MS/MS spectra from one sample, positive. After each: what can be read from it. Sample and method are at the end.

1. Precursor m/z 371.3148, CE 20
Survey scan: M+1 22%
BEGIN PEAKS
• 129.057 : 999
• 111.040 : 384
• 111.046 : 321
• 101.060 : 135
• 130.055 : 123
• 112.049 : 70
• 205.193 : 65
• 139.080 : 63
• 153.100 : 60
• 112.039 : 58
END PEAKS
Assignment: The ion is C22H43O4+. This scan alone may not settle the call. Much of the strong signal is not assigned to this ion. It comes off at 3.3 min.

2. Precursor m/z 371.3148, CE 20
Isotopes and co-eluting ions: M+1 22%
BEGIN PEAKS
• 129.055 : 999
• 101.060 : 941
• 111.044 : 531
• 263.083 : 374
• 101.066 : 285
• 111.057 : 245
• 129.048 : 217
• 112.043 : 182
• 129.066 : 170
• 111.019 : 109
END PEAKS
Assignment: Ion formula probably C22H43O4+. This scan alone may not settle the call. (p = 0.88). It comes off at 3.3 min.
Assigned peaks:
- 101.060: C5H9O2+
- 111.044: C6H7O2+
- 129.055: C6H9O3+

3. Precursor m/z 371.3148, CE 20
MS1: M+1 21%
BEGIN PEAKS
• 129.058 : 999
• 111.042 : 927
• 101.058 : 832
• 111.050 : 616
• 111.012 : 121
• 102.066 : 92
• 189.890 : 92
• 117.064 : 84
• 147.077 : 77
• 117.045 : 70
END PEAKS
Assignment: Ion formula probably C22H43O4+. This scan alone may not settle the call. Much of the strong signal is not assigned to this ion. It comes off at 3.3 min.

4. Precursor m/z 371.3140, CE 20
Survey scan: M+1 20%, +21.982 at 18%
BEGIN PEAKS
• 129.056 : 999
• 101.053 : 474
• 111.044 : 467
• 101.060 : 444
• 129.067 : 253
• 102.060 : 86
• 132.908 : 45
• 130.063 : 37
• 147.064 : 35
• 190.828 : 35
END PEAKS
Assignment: Tentatively Di(2-ethylhexyl) adipate, CCCCC(CC)COC(=O)CCCCC(=O)OCC(CC)CCCC (C22H42O4, [M+H]+). Likely class: Fatty Acyls. (p = 0.54). It comes off at 3.3 min.
Chance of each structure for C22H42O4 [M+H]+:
- 0.54 Di(2-ethylhexyl) adipate, CCCCC(CC)COC(=O)CCCCC(=O)OCC(CC)CCCC
- 0.10 Dioctyl adipate, CCCCCCCCOC(=O)CCCCC(=O)OCCCCCCCC
- 0.36 not listed
Assigned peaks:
- 101.060: C5H9O2+
- 111.044: C6H7O2+
- 129.056: C6H9O3+

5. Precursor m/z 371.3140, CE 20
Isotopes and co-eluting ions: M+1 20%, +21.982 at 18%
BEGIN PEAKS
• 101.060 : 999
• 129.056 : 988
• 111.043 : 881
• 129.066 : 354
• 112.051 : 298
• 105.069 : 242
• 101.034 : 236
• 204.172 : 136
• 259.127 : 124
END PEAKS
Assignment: Tentatively Di(2-ethylhexyl) adipate, CCCCC(CC)COC(=O)CCCCC(=O)OCC(CC)CCCC (C22H42O4, [M+H]+). Likely class: Fatty Acyls. (p = 0.54). It comes off at 3.3 min.
Chance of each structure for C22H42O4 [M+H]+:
- 0.54 Di(2-ethylhexyl) adipate, CCCCC(CC)COC(=O)CCCCC(=O)OCC(CC)CCCC
- 0.10 Dioctyl adipate, CCCCCCCCOC(=O)CCCCC(=O)OCCCCCCCC
- 0.36 not listed
Assigned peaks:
- 101.060: C5H9O2+
- 105.069: C8H9+
- 111.043: C6H7O2+
- 129.056: C6H9O3+

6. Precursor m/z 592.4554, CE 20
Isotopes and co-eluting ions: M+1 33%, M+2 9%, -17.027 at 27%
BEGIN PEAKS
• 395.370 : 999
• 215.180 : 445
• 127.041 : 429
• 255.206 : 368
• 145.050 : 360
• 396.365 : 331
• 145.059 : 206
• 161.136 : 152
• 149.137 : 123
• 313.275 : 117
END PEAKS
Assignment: Ion formula probably C35H62NO6+. Likely class: Steroids and steroid derivatives. (p = 0.86). It comes off at 3.3 min.
Assigned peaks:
- 145.050: C6H9O4+
- 215.180: C16H23+
- 313.275: C19H37O3+
- 395.370: C29H47+ (C6H15NO6 lost)
- 396.365: C28H46N+ (C7H16O6 lost)

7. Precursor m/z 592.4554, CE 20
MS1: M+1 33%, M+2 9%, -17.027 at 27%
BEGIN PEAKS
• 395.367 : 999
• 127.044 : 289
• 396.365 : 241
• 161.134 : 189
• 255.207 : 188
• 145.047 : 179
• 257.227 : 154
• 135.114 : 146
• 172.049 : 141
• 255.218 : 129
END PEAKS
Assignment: Ion formula probably C35H62NO6+. Likely class: Steroids and steroid derivatives. (p = 0.86). It comes off at 3.4 min.
Assigned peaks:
- 257.227: C19H29+
- 395.367: C29H47+ (C6H15NO6 lost)
- 396.365: C28H46N+ (C7H16O6 lost)

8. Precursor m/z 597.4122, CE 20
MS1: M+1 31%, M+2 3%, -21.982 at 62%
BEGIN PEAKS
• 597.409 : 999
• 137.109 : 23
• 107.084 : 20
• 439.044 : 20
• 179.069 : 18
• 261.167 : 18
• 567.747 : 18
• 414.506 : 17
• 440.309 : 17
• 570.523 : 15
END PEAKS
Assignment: Ion formula probably C35H58NaO6+. This ion alone may not settle the call. It comes off at 3.4 min.

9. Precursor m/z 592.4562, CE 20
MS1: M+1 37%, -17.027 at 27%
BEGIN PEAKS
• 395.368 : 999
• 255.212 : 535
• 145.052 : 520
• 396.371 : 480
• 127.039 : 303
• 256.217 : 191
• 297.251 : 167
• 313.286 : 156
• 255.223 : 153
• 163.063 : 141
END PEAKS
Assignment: Ion formula probably C35H62NO6+. Likely class: Steroids and steroid derivatives. (p = 0.89). It comes off at 3.4 min.
Assigned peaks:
- 127.039: C6H7O3+
- 255.212: C19H27+
- 313.286: C23H37+
- 395.368: C29H47+ (C6H15NO6 lost)

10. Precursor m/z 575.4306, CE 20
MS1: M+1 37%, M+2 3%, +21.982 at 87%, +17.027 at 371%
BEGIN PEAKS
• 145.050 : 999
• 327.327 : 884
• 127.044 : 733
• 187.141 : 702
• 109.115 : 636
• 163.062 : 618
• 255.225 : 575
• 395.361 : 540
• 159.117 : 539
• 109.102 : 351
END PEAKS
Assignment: Ion formula probably C35H59O6+. Much of the strong signal is not assigned to this ion. It comes off at 3.4 min.

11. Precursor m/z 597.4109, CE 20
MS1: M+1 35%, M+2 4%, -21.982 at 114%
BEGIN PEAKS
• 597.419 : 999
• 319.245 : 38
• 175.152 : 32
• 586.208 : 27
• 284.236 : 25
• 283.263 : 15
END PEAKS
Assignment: Tentatively Stigmasterol glucoside, CCC(C=CC(C)C1CCC2C3CC=C4CC(OC5OC(CO)C(O)C(O)C5O)CCC4(C)C3CCC12C)C(C)C or a related isomer (C35H58O6, [M+Na]+). This ion alone may not settle the call. (p = 0.54). It comes off at 3.4 min.
Assigned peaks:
- 283.263: C18H35O2+
- 319.245: C24H31+
- 597.419: C35H58NaO6+ precursor

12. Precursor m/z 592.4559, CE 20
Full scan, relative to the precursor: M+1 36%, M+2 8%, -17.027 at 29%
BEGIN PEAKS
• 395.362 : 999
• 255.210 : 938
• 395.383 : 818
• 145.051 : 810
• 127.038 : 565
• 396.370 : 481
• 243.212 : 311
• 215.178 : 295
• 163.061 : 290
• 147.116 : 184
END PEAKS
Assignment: Ion formula probably C35H62NO6+. (p = 0.55). It comes off at 3.4 min.
Chance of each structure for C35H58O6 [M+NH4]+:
- 0.14 Clerosterol glucoside, C=C(C)C(CC)CCC(C)C1CCC2C3CC=C4CC(OC5OC(CO)C(O)C(O)C5O)CCC4(C)C3CCC12C
- 0.08 Stigmasterol glucoside, CCC(C=CC(C)C1CCC2C3CC=C4CC(OC5OC(CO)C(O)C(O)C5O)CCC4(C)C3CCC12C)C(C)C
- 0.78 not listed
Assigned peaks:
- 127.038: C6H7O3+
- 145.051: C6H9O4+
- 147.116: C11H15+
- 163.061: C6H11O5+
- 215.178: C16H23+
- 243.212: C18H27+
- 255.210: C19H27+

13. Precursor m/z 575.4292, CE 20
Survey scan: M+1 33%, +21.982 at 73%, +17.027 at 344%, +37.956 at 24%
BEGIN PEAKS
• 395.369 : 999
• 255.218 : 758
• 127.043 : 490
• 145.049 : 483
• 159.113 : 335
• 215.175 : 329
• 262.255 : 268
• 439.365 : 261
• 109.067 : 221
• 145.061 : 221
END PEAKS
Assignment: Ion formula probably C35H59O6+. This ion alone may not settle the call. Much of the strong signal is not assigned to this ion. It comes off at 3.4 min.

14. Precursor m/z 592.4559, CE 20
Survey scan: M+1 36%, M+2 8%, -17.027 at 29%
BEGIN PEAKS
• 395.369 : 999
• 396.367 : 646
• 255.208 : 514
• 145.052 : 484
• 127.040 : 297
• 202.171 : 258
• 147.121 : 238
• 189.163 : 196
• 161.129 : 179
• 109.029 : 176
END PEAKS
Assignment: Ion formula probably C35H62NO6+. (p = 0.86). It comes off at 3.4 min.
Assigned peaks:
- 109.029: C6H5O2+
- 127.040: C6H7O3+
- 189.163: C14H21+
- 395.369: C29H47+ (C6H15NO6 lost)

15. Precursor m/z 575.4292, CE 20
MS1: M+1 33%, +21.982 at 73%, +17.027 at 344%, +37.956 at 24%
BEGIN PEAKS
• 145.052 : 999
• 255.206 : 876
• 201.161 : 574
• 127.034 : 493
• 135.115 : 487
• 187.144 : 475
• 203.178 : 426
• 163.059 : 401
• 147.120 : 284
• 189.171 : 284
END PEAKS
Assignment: Ion formula probably C35H59O6+. This ion alone may not settle the call. Much of the strong signal is not assigned to this ion. It comes off at 3.4 min.

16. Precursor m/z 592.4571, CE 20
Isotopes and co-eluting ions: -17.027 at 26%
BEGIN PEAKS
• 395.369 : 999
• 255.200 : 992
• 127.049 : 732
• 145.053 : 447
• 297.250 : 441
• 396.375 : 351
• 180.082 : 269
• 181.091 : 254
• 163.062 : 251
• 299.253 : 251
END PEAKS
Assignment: Ion formula probably C35H62NO6+. This scan alone may not settle the call. It comes off at 3.4 min.

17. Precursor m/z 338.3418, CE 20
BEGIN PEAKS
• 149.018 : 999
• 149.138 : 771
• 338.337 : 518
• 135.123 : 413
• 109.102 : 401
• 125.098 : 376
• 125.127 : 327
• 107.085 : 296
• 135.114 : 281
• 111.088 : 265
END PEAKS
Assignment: Fragments with one fitting formula: 125.098 C8H13O+, 109.102 C8H13+. Formula: undetermined. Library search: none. It comes off at 3.4 min.

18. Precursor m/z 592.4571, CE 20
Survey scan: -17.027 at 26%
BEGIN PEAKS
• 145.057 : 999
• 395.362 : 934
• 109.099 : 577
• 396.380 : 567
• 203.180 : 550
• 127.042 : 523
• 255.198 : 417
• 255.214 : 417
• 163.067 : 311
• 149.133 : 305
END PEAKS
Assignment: Ion formula probably C35H62NO6+. This scan alone may not settle the call. It comes off at 3.4 min.

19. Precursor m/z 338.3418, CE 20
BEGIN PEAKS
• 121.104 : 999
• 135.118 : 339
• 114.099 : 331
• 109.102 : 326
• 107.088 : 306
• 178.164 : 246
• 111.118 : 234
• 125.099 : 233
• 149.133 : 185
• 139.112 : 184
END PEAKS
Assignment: Ion formula probably C22H44NO+. Much of the strong signal is not assigned to this ion. It comes off at 3.4 min.

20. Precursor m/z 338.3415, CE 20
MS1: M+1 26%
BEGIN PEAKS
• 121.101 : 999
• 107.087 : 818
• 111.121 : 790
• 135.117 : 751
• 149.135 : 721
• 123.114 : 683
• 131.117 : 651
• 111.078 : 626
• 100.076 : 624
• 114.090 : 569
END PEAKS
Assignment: The ion is C22H44NO+. This scan alone may not settle the call. Much of the strong signal is not assigned to this ion. It comes off at 3.4 min.

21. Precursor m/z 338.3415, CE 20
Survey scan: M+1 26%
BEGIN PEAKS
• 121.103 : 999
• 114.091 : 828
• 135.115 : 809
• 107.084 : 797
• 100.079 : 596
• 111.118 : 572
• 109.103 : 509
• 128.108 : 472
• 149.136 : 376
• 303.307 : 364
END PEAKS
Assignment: The ion is C22H44NO+. This scan alone may not settle the call. (p = 0.96). It comes off at 3.4 min.
Assigned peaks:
- 107.084: C8H11+
- 109.103: C8H13+
- 111.118: C8H15+
- 114.091: C6H12NO+
- 121.103: C9H13+
- 128.108: C7H14NO+
- 303.307: C22H39+ (H2O + NH3 lost)

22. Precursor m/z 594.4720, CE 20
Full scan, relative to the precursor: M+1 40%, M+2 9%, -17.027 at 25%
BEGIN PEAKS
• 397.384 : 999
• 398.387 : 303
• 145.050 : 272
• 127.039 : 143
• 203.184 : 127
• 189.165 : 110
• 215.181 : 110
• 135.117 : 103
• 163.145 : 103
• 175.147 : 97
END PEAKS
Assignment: Tentatively Daucosterol, CCC(CCC(C)C1CCC2C3CC=C4CC(OC5OC(CO)C(O)C(O)C5O)CCC4(C)C3CCC12C)C(C)C or a related isomer (C35H60O6, [M+NH4]+). Likely class: Steroids and steroid derivatives. (p = 0.70). It comes off at 3.4 min.
Chance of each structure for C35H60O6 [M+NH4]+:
- 0.70 Daucosterol, CCC(CCC(C)C1CCC2C3CC=C4CC(OC5OC(CO)C(O)C(O)C5O)CCC4(C)C3CCC12C)C(C)C
- 0.05 CCC(CCC(C)C1CCC2C3CC=C4CC(OC5C(O)C(O)OC(CO)C5O)CCC4(C)C3CCC12C)C(C)C
- 0.05 CCC(CCC(C)C1CCC2C3CC=C4C(OC5OC(CO)C(O)C(O)C5O)CCCC4(C)C3CCC12C)C(C)C
- 0.04 CCC(CCC(C)C1CCC2(C)C3CC=C4CC(OC5OC(CO)C(O)C(O)C5O)CCC4C3CCC12C)C(C)C
- 0.16 not listed
Assigned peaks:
- 127.039: C6H7O3+
- 135.117: C10H15+
- 145.050: C6H9O4+
- 175.147: C13H19+
- 189.165: C14H21+
- 215.181: C16H23+
- 397.384: C29H49+ (C6H15NO6 lost)

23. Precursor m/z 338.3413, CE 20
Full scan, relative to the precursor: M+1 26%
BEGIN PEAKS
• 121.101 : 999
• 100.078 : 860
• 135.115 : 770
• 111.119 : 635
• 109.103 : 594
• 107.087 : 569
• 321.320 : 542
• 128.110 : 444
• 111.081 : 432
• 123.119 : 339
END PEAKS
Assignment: The ion is C22H44NO+. This scan alone may not settle the call. Much of the strong signal is not assigned to this ion. It comes off at 3.4 min.

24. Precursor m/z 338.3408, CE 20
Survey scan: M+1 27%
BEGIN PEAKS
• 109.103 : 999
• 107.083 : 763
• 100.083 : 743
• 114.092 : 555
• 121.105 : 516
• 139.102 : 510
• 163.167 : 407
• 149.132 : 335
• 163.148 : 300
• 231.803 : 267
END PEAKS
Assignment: Ion formula probably C22H44NO+. Much of the strong signal is not assigned to this ion. It comes off at 3.5 min.

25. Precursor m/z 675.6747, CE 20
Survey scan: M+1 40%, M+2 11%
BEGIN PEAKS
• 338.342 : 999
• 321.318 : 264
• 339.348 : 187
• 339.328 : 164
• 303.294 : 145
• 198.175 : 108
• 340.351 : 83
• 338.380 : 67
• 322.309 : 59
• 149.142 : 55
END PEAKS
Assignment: Probably FA 22:1 amide, C22H43NO, as [2M+H]+. This ion alone may not settle the call. (p = 0.83). It comes off at 3.5 min.
Assigned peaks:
- 321.318: C22H41O+
- 322.309: C21H40NO+
- 338.342: C22H44NO+
- 338.380: C23H48N+
- 339.328: C22H43O2+

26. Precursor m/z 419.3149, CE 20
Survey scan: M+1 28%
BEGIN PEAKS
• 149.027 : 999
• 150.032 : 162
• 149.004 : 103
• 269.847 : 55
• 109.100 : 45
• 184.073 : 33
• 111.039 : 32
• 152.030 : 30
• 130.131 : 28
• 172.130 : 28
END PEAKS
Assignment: Ion formula probably C26H43O4+. Much of the strong signal is not assigned to this ion. It comes off at 3.5 min.

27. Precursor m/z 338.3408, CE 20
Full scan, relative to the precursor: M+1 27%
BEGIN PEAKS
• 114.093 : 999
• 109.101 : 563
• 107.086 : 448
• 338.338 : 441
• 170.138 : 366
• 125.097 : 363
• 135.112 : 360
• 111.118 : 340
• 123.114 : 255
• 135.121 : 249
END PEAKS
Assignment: Ion formula probably C22H44NO+. Much of the strong signal is not assigned to this ion. It comes off at 3.5 min.

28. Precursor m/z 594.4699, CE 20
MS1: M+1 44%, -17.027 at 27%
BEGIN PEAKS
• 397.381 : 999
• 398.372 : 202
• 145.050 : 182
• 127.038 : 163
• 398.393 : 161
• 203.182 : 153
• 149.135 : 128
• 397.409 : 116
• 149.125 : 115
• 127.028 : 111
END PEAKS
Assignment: Likely Daucosterol, CCC(CCC(C)C1CCC2C3CC=C4CC(OC5OC(CO)C(O)C(O)C5O)CCC4(C)C3CCC12C)C(C)C or a close isomer (C35H60O6, [M+NH4]+). Likely class: Steroids and steroid derivatives. (p = 0.75). It comes off at 3.5 min.
Chance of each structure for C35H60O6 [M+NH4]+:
- 0.26 Daucosterol, CCC(CCC(C)C1CCC2C3CC=C4CC(OC5OC(CO)C(O)C(O)C5O)CCC4(C)C3CCC12C)C(C)C
- 0.06 CCC(CCC(C)C1CCC2C3CCC4=CC(OC5OC(CO)C(O)C(O)C5O)CCC4(C)C3CCC12C)C(C)C
- 0.04 CCC(CCC(C)C1CCC2C3CC=C4CC(OC5OC(O)C(O)C(O)C5CO)CCC4(C)C3CCC12C)C(C)C
- 0.64 not listed
Assigned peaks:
- 127.038: C6H7O3+
- 145.050: C6H9O4+
- 397.381: C29H49+ (C6H15NO6 lost)

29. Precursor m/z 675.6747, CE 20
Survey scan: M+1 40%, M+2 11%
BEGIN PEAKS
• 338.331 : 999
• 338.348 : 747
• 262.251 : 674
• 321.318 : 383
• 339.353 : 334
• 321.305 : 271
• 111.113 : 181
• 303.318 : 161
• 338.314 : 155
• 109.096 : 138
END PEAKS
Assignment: Probably FA 22:1 amide, C22H43NO, as [2M+H]+. This ion alone may not settle the call. (p = 0.84). It comes off at 3.5 min.
Assigned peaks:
- 262.251: C18H32N+
- 321.318: C22H41O+

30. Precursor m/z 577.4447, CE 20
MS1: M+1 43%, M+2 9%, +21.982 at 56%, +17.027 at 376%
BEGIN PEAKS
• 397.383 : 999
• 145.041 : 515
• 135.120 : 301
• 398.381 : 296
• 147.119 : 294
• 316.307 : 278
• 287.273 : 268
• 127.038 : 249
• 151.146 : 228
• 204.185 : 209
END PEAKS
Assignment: Ion formula probably C35H61O6+. This ion alone may not settle the call. Much of the strong signal is not assigned to this ion. It comes off at 3.5 min.

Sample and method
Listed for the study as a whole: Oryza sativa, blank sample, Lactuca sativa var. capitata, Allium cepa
MS platform: Waters Xevo G2 Q-Tof
Sample metadata: tissue: fruit storage parenchyma(fruit flesh); organism: Cucurbita pepo var. melopepo
Title: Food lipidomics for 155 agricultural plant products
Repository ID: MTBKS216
